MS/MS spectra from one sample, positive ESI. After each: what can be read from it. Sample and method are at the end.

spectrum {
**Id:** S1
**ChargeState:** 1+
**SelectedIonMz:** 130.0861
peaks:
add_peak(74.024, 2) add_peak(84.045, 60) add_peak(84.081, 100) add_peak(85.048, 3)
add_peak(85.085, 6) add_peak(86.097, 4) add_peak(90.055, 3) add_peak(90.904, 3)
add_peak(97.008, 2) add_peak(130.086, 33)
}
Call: [M+H]+ of C6H11NO2; best candidate, uncertain: Pipecolic acid, O=C(O)C1CCCCN1. Likely class: Carboxylic acids and derivatives. RT 0.3 min.
Chance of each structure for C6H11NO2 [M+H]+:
- Pipecolic acid, O=C(O)C1CCCCN1, p=0.69
- something else, p=0.31
Peaks:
- 84.045 = C4H6NO+ (loss of C2H6O)
- 84.081 = C5H10N+ (loss of CH2O2)
- 130.086 = C6H12NO2+ precursor

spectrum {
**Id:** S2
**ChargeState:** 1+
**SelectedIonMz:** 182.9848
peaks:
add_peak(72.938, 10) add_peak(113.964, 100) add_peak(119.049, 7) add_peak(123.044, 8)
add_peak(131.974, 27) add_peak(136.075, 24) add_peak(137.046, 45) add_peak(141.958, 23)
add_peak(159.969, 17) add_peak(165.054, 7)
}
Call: Likely iron adduct ion: FeC5H7N2O2+. RT 0.3 min.

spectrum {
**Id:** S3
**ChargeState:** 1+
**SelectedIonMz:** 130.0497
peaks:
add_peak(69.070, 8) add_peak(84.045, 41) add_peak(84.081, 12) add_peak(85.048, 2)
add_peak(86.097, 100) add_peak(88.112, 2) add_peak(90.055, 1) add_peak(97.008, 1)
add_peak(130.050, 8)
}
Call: Composition C5H8NO3+; not identified further. Possibly formed in the source. Much of the strong signal is not assigned to this ion. RT 0.3 min.

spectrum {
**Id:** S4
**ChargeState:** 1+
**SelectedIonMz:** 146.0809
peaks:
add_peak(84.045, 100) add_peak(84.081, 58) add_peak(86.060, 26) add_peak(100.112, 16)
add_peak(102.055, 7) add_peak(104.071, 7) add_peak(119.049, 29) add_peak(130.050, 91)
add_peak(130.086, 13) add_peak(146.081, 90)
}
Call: [M+H]+ of C6H11NO3, probably 4-acetamidobutanoate, CC(=O)NCCCC(=O)O. RT 0.3 min.
Chance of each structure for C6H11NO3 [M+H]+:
- 4-acetamidobutanoate, CC(=O)NCCCC(=O)O, p=0.79
- something else, p=0.21
Peaks:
- 84.045 = C4H6NO+ (loss of C2H6O2)
- 84.081 = C5H10N+ (loss of CH2O3)
- 86.060 = C4H8NO+ (piece *CCNC(C)=O)
- 102.055 = C4H8NO2+ (loss of C2H4O)
- 104.071 = C4H10NO2+ (loss of C2H2O)
- 130.050 = C5H8NO3+ (loss of CH4)
- 146.081 = C6H12NO3+ precursor

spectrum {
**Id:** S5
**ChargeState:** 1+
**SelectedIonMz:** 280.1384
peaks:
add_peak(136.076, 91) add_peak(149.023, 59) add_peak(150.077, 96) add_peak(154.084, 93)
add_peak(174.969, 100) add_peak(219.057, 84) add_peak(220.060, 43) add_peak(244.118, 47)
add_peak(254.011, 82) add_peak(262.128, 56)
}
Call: Composition C11H22NO7+; not identified further. A better scan would help confirm this. RT 0.3 min.

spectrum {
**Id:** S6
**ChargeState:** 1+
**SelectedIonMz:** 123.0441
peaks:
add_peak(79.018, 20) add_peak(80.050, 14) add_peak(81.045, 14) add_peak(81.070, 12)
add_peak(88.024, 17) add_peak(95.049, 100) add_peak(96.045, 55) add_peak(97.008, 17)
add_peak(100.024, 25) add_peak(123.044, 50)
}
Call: Best ion formula, uncertain: C7H7O2+. RT 0.4 min.

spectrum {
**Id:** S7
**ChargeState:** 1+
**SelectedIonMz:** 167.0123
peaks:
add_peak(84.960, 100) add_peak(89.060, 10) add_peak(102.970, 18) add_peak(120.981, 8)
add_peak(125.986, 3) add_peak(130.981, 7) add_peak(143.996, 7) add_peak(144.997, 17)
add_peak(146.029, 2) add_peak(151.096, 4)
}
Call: Likely inorganic or metal-containing ion. RT 0.4 min.

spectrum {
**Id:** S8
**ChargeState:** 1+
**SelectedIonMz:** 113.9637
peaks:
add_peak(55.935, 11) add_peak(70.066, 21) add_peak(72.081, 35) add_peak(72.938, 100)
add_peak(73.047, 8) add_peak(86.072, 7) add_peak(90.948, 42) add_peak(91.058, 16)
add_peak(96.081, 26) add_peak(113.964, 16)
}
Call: Likely iron adduct ion: FeC2H4NO+. A better scan would help confirm this. RT 0.4 min.

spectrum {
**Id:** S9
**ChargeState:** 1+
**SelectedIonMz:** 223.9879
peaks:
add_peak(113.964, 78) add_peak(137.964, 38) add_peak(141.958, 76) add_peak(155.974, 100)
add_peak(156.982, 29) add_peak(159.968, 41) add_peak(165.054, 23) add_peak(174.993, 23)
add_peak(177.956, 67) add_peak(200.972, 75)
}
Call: Likely inorganic or metal-containing ion. RT 0.4 min.

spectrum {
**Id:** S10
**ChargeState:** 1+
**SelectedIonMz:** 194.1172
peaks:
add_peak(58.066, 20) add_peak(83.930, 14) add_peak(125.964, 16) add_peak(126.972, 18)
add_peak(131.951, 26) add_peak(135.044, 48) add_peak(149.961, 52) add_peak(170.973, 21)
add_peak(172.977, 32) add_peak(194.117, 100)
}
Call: Composition C11H16NO2+; not identified further. A better scan would help confirm this. Much of the strong signal is not assigned to this ion. RT 0.4 min.

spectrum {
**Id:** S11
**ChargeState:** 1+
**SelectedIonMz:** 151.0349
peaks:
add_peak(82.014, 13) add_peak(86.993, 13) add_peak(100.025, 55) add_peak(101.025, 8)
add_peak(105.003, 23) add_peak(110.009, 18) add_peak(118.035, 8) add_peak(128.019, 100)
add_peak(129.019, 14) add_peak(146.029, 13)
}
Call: Likely magnesium adduct ion: MgC5H7N2O2+. RT 0.4 min.

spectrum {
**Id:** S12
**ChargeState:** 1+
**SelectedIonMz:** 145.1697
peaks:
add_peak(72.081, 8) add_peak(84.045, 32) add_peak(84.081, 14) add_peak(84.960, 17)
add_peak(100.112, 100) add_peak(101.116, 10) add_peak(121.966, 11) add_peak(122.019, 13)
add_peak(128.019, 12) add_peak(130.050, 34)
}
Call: C8H21N2+; most likely C8H20N2 as [M+H]+. No structure assigned. Much of the strong signal is not assigned to this ion. RT 0.4 min.

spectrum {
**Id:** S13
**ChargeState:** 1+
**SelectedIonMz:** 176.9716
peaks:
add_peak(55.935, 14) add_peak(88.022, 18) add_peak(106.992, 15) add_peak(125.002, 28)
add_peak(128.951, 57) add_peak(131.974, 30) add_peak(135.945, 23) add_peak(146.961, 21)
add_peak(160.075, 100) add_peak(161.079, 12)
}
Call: Likely iron adduct ion: FeC3H7NO4+. RT 0.4 min.

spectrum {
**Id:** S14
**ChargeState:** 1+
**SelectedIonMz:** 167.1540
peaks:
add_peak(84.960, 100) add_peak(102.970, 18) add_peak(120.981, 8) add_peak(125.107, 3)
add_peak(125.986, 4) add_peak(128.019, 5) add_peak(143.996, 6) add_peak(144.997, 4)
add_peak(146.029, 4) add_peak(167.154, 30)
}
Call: Best ion formula, uncertain: C10H19N2+. This spectrum alone may not be enough to confirm it. Much of the strong signal is not assigned to this ion. RT 0.5 min.

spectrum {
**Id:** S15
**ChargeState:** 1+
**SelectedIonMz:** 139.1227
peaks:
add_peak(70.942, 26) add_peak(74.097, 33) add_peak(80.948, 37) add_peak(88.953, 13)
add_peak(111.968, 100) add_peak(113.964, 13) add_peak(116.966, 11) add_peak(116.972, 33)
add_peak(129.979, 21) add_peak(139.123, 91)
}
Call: Best ion formula, uncertain: C8H15N2+. Another ion of the same compound would help confirm this. Much of the strong signal is not assigned to this ion. RT 0.5 min.

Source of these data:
Organism: Homo sapiens
Instrument: Q Exactive
Material: blood plasma
Dataset: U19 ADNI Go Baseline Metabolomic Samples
